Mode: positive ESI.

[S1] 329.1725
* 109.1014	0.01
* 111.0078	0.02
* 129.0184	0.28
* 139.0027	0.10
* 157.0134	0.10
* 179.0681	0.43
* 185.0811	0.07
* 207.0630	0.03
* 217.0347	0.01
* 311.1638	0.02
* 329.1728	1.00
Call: Likely formula C18H26O4 ([M+Na]+, ion C18H26NaO4+). Retention time: 9.6 min.
Assigned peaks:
- 111.0078 C5H3O3+
- 129.0184 C5H5O4+
- 179.0681 C8H12NaO3+
- 185.0811 C9H13O4+
- 207.0630 C9H12NaO4+
- 329.1728 C18H26NaO4+ (precursor)

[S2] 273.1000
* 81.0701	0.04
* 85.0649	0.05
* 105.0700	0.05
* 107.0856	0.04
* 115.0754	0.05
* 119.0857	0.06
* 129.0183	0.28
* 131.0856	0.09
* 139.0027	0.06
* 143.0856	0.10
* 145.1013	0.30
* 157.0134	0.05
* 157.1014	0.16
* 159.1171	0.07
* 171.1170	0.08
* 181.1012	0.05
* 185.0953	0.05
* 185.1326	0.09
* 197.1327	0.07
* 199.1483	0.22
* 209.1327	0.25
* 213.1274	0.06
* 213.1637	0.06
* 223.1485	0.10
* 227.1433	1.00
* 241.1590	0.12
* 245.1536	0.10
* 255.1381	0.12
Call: Fragments with one fitting formula: 157.1014 C12H13+, 143.0856 C11H11+, 119.0857 C9H11+, 105.0700 C8H9+, 85.0649 C5H9O+. Retention time: 9.6 min.

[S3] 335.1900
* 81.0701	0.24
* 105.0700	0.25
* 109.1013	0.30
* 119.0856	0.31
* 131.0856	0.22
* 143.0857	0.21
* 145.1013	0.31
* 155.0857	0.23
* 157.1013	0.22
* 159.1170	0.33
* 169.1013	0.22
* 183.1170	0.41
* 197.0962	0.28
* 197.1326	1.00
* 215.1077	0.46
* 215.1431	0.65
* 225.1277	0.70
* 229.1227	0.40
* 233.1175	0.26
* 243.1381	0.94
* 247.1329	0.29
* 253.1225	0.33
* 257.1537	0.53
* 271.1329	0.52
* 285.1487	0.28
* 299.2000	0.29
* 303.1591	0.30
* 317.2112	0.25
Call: Reads as calcium adduct ion (CaC18H31O3+). Retention time: 9.6 min.

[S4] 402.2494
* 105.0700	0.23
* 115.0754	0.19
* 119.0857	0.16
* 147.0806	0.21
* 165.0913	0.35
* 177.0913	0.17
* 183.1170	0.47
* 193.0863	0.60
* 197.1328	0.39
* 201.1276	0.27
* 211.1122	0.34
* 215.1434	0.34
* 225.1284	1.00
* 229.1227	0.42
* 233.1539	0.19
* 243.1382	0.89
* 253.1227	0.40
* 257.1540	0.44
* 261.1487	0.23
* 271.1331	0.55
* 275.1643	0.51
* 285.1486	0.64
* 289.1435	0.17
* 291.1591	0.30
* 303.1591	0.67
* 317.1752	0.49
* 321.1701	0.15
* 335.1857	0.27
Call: Likely formula C20H32O7 ([M+NH4]+, ion C20H36NO7+). Retention time: 9.4 min.
Assigned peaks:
- 105.0700 C8H9+
- 115.0754 C6H11O2+
- 119.0857 C9H11+
- 147.0806 C10H11O+
- 165.0913 C10H13O2+
- 177.0913 C11H13O2+
- 183.1170 C14H15+
- 193.0863 C11H13O3+
- 197.1328 C15H17+
- 201.1276 C14H17O+
- 211.1122 C15H15O+
- 215.1434 C15H19O+
- 257.1540 C17H21O2+
- 271.1331 C17H19O3+
- 275.1643 C17H23O3+
- 285.1486 C18H21O3+
- 289.1435 C17H21O4+
- 291.1591 C17H23O4+
- 303.1591 C18H23O4+ (loss of C2H13NO3)
- 317.1752 C19H25O4+ (loss of CH11NO3)
- 321.1701 C18H25O5+ (loss of C2H11NO2)
- 335.1857 C19H27O5+ (loss of CH9NO2)

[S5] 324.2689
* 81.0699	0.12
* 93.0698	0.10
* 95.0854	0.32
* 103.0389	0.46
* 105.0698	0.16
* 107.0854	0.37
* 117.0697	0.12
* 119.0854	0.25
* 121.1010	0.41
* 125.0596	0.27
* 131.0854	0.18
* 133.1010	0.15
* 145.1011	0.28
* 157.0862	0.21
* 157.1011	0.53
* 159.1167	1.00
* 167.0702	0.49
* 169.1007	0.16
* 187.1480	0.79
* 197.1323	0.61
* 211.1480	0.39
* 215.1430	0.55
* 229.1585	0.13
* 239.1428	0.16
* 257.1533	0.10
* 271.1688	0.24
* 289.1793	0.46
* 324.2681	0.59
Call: Formula candidates: C23H34N+ (score 0.67, explains 62%). Under C23H34N+: main product ions: 211.1480 C16H19+, 197.1323 C15H17+, 187.1480 C14H19+, 169.1007 C13H13+, 159.1167 C12H15+, 157.1011 C12H13+, 133.1010 C10H13+, 121.1010 C9H13+, 119.0854 C9H11+, 117.0697 C9H9+, 107.0854 C8H11+, 105.0698 C8H9+, 95.0854 C7H11+, 93.0698 C7H9+, 81.0699 C6H9+. Retention time: 9.7 min.

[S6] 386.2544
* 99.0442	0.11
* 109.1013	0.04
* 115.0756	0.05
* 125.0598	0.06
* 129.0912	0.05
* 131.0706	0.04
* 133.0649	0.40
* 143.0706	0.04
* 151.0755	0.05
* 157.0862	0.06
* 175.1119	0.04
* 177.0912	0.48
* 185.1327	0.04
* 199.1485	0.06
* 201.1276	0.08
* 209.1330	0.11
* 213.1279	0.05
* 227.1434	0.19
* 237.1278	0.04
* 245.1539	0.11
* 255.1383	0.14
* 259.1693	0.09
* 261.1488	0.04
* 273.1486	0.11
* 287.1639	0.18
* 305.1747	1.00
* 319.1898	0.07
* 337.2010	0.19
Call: Likely formula C20H32O6 ([M+NH4]+, ion C20H36NO6+). Retention time: 9.5 min.
Assigned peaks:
- 99.0442 C5H7O2+
- 115.0756 C6H11O2+
- 125.0598 C7H9O2+
- 129.0912 C7H13O2+
- 133.0649 C9H9O+
- 151.0755 C9H11O2+
- 157.0862 C8H13O3+
- 175.1119 C12H15O+
- 177.0912 C11H13O2+
- 185.1327 C14H17+
- 199.1485 C15H19+
- 201.1276 C14H17O+
- 209.1330 C16H17+
- 255.1383 C17H19O2+
- 259.1693 C17H23O2+
- 273.1486 C17H21O3+
- 287.1639 C18H23O3+ (loss of C2H13NO3)
- 305.1747 C18H25O4+ (loss of C2H11NO2)
- 319.1898 C19H27O4+ (loss of CH9NO2)
- 337.2010 C19H29O5+ (loss of CH7NO)

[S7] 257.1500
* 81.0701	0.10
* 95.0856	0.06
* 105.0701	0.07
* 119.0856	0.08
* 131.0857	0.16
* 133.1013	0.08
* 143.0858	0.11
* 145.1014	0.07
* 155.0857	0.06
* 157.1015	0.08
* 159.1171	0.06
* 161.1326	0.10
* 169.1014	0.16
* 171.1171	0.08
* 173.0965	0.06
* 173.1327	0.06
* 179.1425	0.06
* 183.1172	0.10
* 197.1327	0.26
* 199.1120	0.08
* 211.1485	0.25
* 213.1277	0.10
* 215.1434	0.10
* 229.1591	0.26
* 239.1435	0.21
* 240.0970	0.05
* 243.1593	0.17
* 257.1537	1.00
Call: Fragments with one fitting formula: 173.1327 C13H17+, 161.1326 C12H17+, 159.1171 C12H15+, 133.1013 C10H13+, 119.0856 C9H11+, 105.0701 C8H9+, 95.0856 C7H11+, 81.0701 C6H9+. Retention time: 9.6 min.

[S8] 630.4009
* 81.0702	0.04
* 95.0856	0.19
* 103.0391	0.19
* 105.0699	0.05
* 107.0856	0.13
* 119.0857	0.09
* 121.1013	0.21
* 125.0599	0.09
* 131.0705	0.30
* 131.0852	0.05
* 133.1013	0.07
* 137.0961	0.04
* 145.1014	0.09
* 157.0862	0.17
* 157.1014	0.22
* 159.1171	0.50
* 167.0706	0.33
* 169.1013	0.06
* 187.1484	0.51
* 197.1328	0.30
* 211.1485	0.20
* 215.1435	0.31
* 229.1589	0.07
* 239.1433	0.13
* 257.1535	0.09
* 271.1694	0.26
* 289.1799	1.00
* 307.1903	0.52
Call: Tentative composition C36H56NO8+. Retention time: 9.7 min.
Assigned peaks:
- 81.0702 C6H9+
- 95.0856 C7H11+
- 103.0391 C4H7O3+
- 105.0699 C8H9+
- 107.0856 C8H11+
- 119.0857 C9H11+
- 121.1013 C9H13+
- 125.0599 C7H9O2+
- 131.0705 C6H11O3+
- 133.1013 C10H13+
- 157.0862 C8H13O3+
- 157.1014 C12H13+
- 159.1171 C12H15+
- 167.0706 C9H11O3+
- 169.1013 C13H13+
- 187.1484 C14H19+
- 197.1328 C15H17+
- 211.1485 C16H19+
- 215.1435 C15H19O+
- 229.1589 C16H21O+
- 239.1433 C17H19O+
- 257.1535 C17H21O2+
- 271.1694 C18H23O2+
- 289.1799 C18H25O3+
- 307.1903 C18H27O4+

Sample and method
Source given for the study: environmental samples
Mass spectrometer: Q Exactive
Run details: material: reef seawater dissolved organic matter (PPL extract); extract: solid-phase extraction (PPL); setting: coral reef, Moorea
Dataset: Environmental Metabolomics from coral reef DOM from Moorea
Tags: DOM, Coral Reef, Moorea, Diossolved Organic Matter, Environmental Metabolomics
